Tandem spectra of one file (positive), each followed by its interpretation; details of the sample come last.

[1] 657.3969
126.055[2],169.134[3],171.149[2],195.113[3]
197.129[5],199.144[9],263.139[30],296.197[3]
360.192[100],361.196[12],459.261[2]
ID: [M+H]+ of C34H52N6O7; probably CC(C)C(N)C(=O)NC(C(=O)NC(C(=O)N1CCCC1C(=O)N1CCCC1C(=O)NC(Cc1ccccc1)C(=O)O)C(C)C)C(C)C or a near isomer. Class: Polypeptides. (p = 0.72). Eluted at 3.7 min.
Chance of each structure for C34H52N6O7 [M+H]+: CC(C)C(N)C(=O)NC(C(=O)NC(C(=O)N1CCCC1C(=O)N1CCCC1C(=O)NC(Cc1ccccc1)C(=O)O)C(C)C)C(C)C: 0.72; other: 0.28
Peaks: 197.129: C10H17N2O2+; 199.144: C10H19N2O2+; 263.139: C14H19N2O3+; 360.192: C19H26N3O4+

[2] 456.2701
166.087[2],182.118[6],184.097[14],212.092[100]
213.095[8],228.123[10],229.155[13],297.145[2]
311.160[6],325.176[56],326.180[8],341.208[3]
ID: Ion C22H38N3O7+, likely [M+H]+ of C22H37N3O7; structure open. (p = 0.88). Eluted at 4.1 min.
Peaks: 182.118: C10H16NO2+; 184.097: C9H14NO3+; 212.092: C10H14NO4+; 228.123: C11H18NO4+; 229.155: C11H21N2O3+; 311.160: C15H23N2O5+ (C7H15NO2 lost); 325.176: C16H25N2O5+ (C6H13NO2 lost)

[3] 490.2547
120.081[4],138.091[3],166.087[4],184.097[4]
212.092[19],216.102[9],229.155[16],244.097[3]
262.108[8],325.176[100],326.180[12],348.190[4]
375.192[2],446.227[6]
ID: Ion C25H36N3O7+, likely [M+H]+ of C25H35N3O7; structure open. (p = 0.77). Eluted at 4.2 min.
Peaks: 166.087: C9H12NO2+; 184.097: C9H14NO3+; 212.092: C10H14NO4+; 216.102: C13H14NO2+; 229.155: C11H21N2O3+; 262.108: C14H16NO4+; 325.176: C16H25N2O5+ (C9H11NO2 lost)

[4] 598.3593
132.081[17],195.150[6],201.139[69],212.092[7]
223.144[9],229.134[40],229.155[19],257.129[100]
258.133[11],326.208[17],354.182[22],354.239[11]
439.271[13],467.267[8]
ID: Ion C32H48N5O6+, likely [M+H]+ of C32H47N5O6; structure open. (p = 0.77). Eluted at 4.2 min.
Peaks: 132.081: C9H10N+; 195.150: C11H19N2O+; 201.139: C13H17N2+; 212.092: C10H14NO4+; 223.144: C12H19N2O2+; 229.134: C14H17N2O+; 229.155: C11H21N2O3+; 257.129: C15H17N2O2+; 326.208: C16H28N3O4+; 354.182: C20H24N3O3+; 354.239: C18H32N3O4+; 439.271: C25H35N4O3+ (C7H13NO3 lost)

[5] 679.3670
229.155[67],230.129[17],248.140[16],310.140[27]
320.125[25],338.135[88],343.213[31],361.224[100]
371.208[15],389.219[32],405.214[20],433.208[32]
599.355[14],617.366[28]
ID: No formula scored well. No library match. Eluted at 4.2 min.

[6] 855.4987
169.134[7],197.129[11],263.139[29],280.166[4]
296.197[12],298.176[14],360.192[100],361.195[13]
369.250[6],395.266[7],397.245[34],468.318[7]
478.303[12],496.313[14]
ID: Tentatively CC(C)C(NC(=O)C(NC(=O)C1CCCN1C(=O)C(N)C(C)O)C(C)C)C(=O)NC(C(=O)N1CCCC1C(=O)N1CCCC1C(=O)NC(Cc1ccccc1)C(=O)O)C(C)C or a related isomer (C43H66N8O10, [M+H]+). (p = 0.62). Eluted at 3.9 min.
Chance of each structure for C43H66N8O10 [M+H]+: CC(C)C(NC(=O)C(NC(=O)C1CCCN1C(=O)C(N)C(C)O)C(C)C)C(=O)NC(C(=O)N1CCCC1C(=O)N1CCCC1C(=O)NC(Cc1ccccc1)C(=O)O)C(C)C: 0.62; other: 0.38
Peaks: 169.134: C9H17N2O+; 197.129: C10H17N2O2+; 263.139: C14H19N2O3+; 280.166: C14H22N3O3+; 296.197: C15H26N3O3+; 298.176: C14H24N3O4+

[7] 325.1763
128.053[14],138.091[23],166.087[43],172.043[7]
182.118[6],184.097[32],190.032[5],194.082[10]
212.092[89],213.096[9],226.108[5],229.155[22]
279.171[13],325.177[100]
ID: Ion formula probably C16H25N2O5+. (p = 0.85). Eluted at 3.9 min.
Peaks: 138.091: C8H12NO+ (C8H13NO4 lost); 166.087: C9H12NO2+ (C7H13NO3 lost); 182.118: C10H16NO2+ (C6H9NO3 lost); 184.097: C9H14NO3+ (C7H11NO2 lost); 194.082: C10H12NO3+ (C6H13NO2 lost); 212.092: C10H14NO4+ (C6H11NO lost); 226.108: C11H16NO4+ (C5H9NO lost); 229.155: C11H21N2O3+ (C5H4O2 lost); 279.171: C15H23N2O3+ (CH2O2 lost); 325.177: precursor

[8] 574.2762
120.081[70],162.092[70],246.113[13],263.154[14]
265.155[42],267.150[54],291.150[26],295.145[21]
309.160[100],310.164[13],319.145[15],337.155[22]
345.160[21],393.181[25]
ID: Ion C29H40N3O9+, likely [M+H]+ of C29H39N3O9; structure open. (p = 0.88). Eluted at 4.0 min.
Peaks: 162.092: C10H12NO+; 246.113: C14H16NO3+; 263.154: C18H19N2+; 265.155: C14H21N2O3+; 267.150: C17H19N2O+; 291.150: C19H19N2O+; 295.145: C18H19N2O2+; 309.160: C19H21N2O2+; 319.145: C20H19N2O2+; 337.155: C20H21N2O3+; 393.181: C23H25N2O4+ (C6H15NO5 lost)

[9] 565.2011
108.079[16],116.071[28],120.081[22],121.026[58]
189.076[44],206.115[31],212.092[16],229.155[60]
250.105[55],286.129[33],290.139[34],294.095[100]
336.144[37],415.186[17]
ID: Ion formula probably C24H34N2NaO12+. A better scan would help confirm this. (p = 0.70). Eluted at 4.2 min.
Peaks: 108.079: C5H11NNa+; 116.071: C5H10NO2+; 121.026: C5H6NaO2+; 189.076: C8H13O5+; 206.115: C10H17NNaO2+; 212.092: C10H14NO4+; 229.155: C11H21N2O3+; 250.105: C11H17NNaO4+; 286.129: C13H20NO6+; 290.139: C16H20NO4+; 294.095: C12H17NNaO6+; 336.144: C17H22NO6+

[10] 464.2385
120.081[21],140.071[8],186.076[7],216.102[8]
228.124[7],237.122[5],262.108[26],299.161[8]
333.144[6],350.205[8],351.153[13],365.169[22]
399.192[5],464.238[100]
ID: Ion C21H35N3NaO7+, likely [M+Na]+ of C21H35N3O7; structure open. Another ion of the same compound would help confirm this. (p = 0.78). Eluted at 4.1 min.
Peaks: 140.071: C7H10NO2+; 186.076: C8H12NO4+; 216.102: C13H14NO2+; 228.124: C11H18NO4+; 237.122: C10H18N2NaO3+; 262.108: C14H16NO4+; 299.161: C14H23N2O5+ (C7H12NNaO2 lost); 350.205: C16H29N3NaO4+ (C5H6O3 lost); 351.153: C15H24N2NaO6+ (C6H11NO lost); 365.169: C16H26N2NaO6+ (C5H9NO lost); 464.238: precursor

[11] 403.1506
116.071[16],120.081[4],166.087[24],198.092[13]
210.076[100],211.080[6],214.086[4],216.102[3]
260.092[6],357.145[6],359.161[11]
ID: Ion C20H23N2O7+, likely [M+H]+ of C20H22N2O7; structure open. (p = 0.86). Eluted at 4.2 min.
Peaks: 116.071: C5H10NO2+; 166.087: C9H12NO2+; 198.092: C13H12NO+; 210.076: C10H12NO4+ (C10H11NO3 lost); 214.086: C13H12NO2+ (C7H11NO5 lost); 260.092: C14H14NO4+ (C6H9NO3 lost); 357.145: C19H21N2O5+ (CH2O2 lost); 359.161: C19H23N2O5+ (CO2 lost)

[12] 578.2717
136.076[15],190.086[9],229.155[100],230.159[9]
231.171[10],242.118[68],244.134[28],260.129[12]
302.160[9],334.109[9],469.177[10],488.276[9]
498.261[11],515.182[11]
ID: Small ions: 136.076 C8H10NO+. No formula scored well. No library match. Eluted at 3.9 min.

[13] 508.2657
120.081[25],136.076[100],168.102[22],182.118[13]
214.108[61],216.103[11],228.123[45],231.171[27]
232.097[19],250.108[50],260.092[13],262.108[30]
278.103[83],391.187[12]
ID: Ion C25H38N3O8+, likely [M+H]+ of C25H37N3O8; structure open. (p = 0.87). Eluted at 3.8 min.
Peaks: 136.076: C8H10NO+; 168.102: C9H14NO2+; 182.118: C10H16NO2+; 214.108: C10H16NO4+; 216.103: C13H14NO2+; 228.123: C11H18NO4+; 231.171: C11H23N2O3+; 232.097: C13H14NO3+; 250.108: C13H16NO4+; 260.092: C14H14NO4+; 262.108: C14H16NO4+; 278.103: C14H16NO5+; 391.187: C20H27N2O6+ (C5H11NO2 lost)

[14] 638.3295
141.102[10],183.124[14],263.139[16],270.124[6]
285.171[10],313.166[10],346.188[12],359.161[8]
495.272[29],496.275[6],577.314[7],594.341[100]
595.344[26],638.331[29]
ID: Ion formula probably C32H44N7O7+. (p = 0.69). Eluted at 3.9 min.
Peaks: 141.102: C7H13N2O+; 183.124: C8H15N4O+; 263.139: C14H19N2O3+; 270.124: C15H16N3O2+; 285.171: C16H21N4O+; 313.166: C17H21N4O2+; 346.188: C17H24N5O3+; 495.272: C26H35N6O4+ (C6H9NO3 lost); 577.314: C31H41N6O5+ (CH3NO2 lost); 594.341: C31H44N7O5+ (CO2 lost); 638.331: precursor

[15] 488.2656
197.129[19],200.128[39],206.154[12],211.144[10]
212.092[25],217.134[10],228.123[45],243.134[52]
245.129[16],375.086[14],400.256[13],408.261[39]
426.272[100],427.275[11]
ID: No formula scored well. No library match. Eluted at 3.8 min.

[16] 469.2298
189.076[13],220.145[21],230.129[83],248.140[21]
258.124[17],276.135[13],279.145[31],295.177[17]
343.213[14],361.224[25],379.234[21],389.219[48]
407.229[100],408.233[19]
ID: Candidate ion formulas, none certain: C21H33N4O8+ (86% of fragment height). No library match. Eluted at 4.0 min.

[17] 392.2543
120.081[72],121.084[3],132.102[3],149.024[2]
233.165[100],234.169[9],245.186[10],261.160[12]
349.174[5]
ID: Tentatively Phe-Leu-Leu, CC(C)CC(NC(=O)C(CC(C)C)NC(=O)C(N)Cc1ccccc1)C(=O)O or a related isomer (C21H33N3O4, [M+H]+). (p = 0.53). Eluted at 4.0 min.
Chance of each structure for C21H33N3O4 [M+H]+: Phe-Leu-Leu, CC(C)CC(NC(=O)C(CC(C)C)NC(=O)C(N)Cc1ccccc1)C(=O)O: 0.34; Phe-Leu-Ile, CCC(C)C(NC(=O)C(CC(C)C)NC(=O)C(N)Cc1ccccc1)C(=O)O: 0.14; Phe-Ile-Leu, CCC(C)C(NC(=O)C(N)Cc1ccccc1)C(=O)NC(CC(C)C)C(=O)O: 0.08; Phe-Ile-Ile, CCC(C)C(NC(=O)C(NC(=O)C(N)Cc1ccccc1)C(C)CC)C(=O)O: 0.05; other: 0.39
Peaks: 233.165: C14H21N2O+ (C7H13NO3 lost); 245.186: C12H25N2O3+ (C9H9NO lost); 261.160: C15H21N2O2+ (C6H13NO2 lost)

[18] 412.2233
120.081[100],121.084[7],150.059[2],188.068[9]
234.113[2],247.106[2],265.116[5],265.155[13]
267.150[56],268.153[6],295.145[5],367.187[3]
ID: [M+H]+ of C23H29N3O4; probably Phe-Phe-Val, CC(C)C(NC(=O)C(Cc1ccccc1)NC(=O)C(N)Cc1ccccc1)C(=O)O or a near isomer. (p = 0.73). Eluted at 3.7 min.
Chance of each structure for C23H29N3O4 [M+H]+: Phe-Phe-Val, CC(C)C(NC(=O)C(Cc1ccccc1)NC(=O)C(N)Cc1ccccc1)C(=O)O: 0.73; other: 0.27
Peaks: 265.155: C14H21N2O3+ (C9H9NO lost); 267.150: C17H19N2O+ (C6H11NO3 lost); 295.145: C18H19N2O2+ (C5H11NO2 lost)

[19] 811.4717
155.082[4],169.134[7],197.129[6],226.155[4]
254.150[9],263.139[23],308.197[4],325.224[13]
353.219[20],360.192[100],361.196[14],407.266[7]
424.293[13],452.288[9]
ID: Ion formula probably C41H63N8O9+. (p = 0.76). Eluted at 3.7 min.
Peaks: 169.134: C9H17N2O+; 197.129: C10H17N2O2+; 226.155: C11H20N3O2+; 254.150: C12H20N3O3+; 263.139: C14H19N2O3+; 308.197: C16H26N3O3+; 325.224: C16H29N4O3+

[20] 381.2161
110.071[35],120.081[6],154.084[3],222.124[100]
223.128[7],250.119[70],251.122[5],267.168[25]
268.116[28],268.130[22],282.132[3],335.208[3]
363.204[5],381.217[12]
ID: Small ions: 110.071 C5H8N3+. No formula scored well. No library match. Eluted at 3.9 min.

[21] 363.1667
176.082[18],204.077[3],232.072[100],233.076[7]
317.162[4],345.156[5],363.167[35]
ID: Ion formula probably C17H23N4O5+. (p = 0.69). Eluted at 4.2 min.
Peaks: 176.082: C9H10N3O+ (C8H13NO4 lost); 232.072: C11H10N3O3+ (C6H13NO2 lost); 317.162: C16H21N4O3+ (CH2O2 lost); 345.156: C17H21N4O4+ (H2O lost); 363.167: precursor

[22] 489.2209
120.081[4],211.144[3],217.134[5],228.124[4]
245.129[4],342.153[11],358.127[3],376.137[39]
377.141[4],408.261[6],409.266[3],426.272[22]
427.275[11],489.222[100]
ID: Ion C23H34N2NaO8+, likely [M+Na]+ of C23H34N2O8; structure open. Another ion of the same compound would help confirm this. (p = 0.84). Eluted at 4.0 min.
Peaks: 211.144: C11H19N2O2+; 217.134: C13H17N2O+; 228.124: C11H18NO4+; 245.129: C14H17N2O2+; 342.153: C14H25NNaO7+ (C9H9NO lost); 358.127: C17H21NNaO6+ (C6H13NO2 lost); 376.137: C17H23NNaO7+ (C6H11NO lost); 489.222: precursor

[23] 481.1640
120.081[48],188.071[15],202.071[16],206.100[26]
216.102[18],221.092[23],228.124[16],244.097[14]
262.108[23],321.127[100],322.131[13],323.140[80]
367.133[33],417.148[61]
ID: Ion C22H29N2O8S+, likely [M+H]+ of C22H28N2O8S; structure open. (p = 0.90). Eluted at 3.8 min.
Peaks: 188.071: C11H10NO2+; 202.071: C8H12NO5+; 206.100: C12H16NS+; 216.102: C13H14NO2+; 221.092: C11H13N2O3+; 228.124: C11H18NO4+; 244.097: C14H14NO3+; 262.108: C14H16NO4+; 321.127: C16H21N2O3S+ (C6H8O5 lost); 323.140: C19H19N2O3+ (C3H10O5S lost); 367.133: C17H23N2O5S+ (C5H6O3 lost); 417.148: C21H25N2O5S+ (CH2O2 + H2O lost)

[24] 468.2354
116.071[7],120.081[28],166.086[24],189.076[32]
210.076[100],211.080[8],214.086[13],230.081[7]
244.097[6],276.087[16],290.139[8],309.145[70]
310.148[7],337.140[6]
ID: Ion formula probably C22H34N3O8+. A better scan would help confirm this. (p = 0.50). Eluted at 4.2 min.
Peaks: 116.071: C5H10NO2+; 166.086: C9H12NO2+; 189.076: C8H13O5+; 210.076: C10H12NO4+; 214.086: C13H12NO2+; 230.081: C13H12NO3+; 244.097: C14H14NO3+; 276.087: C14H14NO5+ (C8H20N2O3 lost); 290.139: C16H20NO4+ (C6H14N2O4 lost); 309.145: C15H21N2O5+ (C7H13NO3 lost); 337.140: C16H21N2O6+ (C6H13NO2 lost)

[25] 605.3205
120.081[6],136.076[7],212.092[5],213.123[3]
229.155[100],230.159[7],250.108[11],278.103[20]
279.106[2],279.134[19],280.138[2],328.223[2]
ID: Ion formula probably C30H45N4O9+. (p = 0.58). Eluted at 4.0 min.
Peaks: 136.076: C8H10NO+; 212.092: C10H14NO4+; 229.155: C11H21N2O3+; 250.108: C13H16NO4+; 278.103: C14H16NO5+; 279.134: C14H19N2O4+

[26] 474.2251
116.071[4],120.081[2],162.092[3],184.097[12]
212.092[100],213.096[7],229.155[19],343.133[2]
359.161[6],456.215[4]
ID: Candidate ion formulas, none certain: C24H32N3O7+ (94% of fragment height). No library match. Eluted at 3.8 min.

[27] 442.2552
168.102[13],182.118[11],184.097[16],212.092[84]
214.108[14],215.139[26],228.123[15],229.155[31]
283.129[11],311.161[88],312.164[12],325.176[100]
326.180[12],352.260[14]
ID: Ion C21H36N3O7+, likely [M+H]+ of C21H35N3O7; structure open. (p = 0.88). Eluted at 4.0 min.
Peaks: 168.102: C9H14NO2+; 182.118: C10H16NO2+; 184.097: C9H14NO3+; 212.092: C10H14NO4+; 214.108: C10H16NO4+; 215.139: C10H19N2O3+; 228.123: C11H18NO4+; 229.155: C11H21N2O3+; 283.129: C13H19N2O5+ (C8H17NO2 lost); 311.161: C15H23N2O5+ (C6H13NO2 lost); 325.176: C16H25N2O5+ (C5H11NO2 lost); 352.260: C19H34N3O3+ (C2H2O4 lost)

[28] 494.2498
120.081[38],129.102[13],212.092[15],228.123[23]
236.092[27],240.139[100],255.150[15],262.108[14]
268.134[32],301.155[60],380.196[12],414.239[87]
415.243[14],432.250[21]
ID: Candidate ion formulas, none certain: C24H36N3O8+ (100% of fragment height). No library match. Eluted at 3.9 min.

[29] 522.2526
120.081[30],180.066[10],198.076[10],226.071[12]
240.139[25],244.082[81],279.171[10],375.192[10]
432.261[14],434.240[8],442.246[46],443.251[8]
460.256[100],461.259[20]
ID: No formula scored well. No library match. Eluted at 4.0 min.

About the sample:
MS platform: Q Exactive
This injection: run type: medium control; method: C18 reverse phase, positive mode, Q Exactive; extract: methanol-water (1:1)
Dataset: Populus trees 153 microbial isolates
